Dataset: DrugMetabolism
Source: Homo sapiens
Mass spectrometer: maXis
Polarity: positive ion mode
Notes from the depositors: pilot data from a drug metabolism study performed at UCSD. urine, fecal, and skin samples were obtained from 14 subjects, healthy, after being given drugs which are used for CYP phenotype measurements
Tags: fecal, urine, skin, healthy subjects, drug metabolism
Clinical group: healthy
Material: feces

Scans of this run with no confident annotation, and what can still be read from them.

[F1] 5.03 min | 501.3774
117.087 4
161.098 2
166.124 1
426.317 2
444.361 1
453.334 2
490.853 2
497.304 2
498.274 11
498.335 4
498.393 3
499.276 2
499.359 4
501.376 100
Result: Tentative composition C26H54NaO7+. Another ion of the same compound would help confirm this.

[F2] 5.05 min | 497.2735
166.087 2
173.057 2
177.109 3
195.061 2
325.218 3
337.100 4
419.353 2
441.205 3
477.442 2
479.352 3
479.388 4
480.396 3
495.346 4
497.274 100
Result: Composition C24H42NaO9+; not identified further. Another ion of the same compound would help confirm this.

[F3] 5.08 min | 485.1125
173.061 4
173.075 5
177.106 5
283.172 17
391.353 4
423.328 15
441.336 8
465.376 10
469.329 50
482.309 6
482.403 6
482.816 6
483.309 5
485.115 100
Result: Tentative composition C23H21F3N2NaO3S+. Another ion of the same compound would help confirm this.

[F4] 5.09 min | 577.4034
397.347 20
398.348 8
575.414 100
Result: Tentative composition C34H57O7+. A better scan would help confirm this. Much of the strong signal is not assigned to this ion.

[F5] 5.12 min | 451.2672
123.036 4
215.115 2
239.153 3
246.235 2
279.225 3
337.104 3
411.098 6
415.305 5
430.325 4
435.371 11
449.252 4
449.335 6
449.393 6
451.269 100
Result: Tentative composition C23H40NaO7+. Another ion of the same compound would help confirm this.

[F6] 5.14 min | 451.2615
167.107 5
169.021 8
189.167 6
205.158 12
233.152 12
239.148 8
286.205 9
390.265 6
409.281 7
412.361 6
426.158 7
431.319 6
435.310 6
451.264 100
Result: Tentative composition C23H40NaO7+. Another ion of the same compound would help confirm this.

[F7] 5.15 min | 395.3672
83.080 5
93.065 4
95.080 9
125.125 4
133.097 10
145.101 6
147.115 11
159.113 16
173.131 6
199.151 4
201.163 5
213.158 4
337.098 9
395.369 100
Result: Tentative composition C29H47+.

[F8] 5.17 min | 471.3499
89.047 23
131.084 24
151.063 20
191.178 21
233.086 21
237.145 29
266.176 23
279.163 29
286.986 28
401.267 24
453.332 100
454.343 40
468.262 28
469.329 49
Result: Tentative composition C30H47O4+.
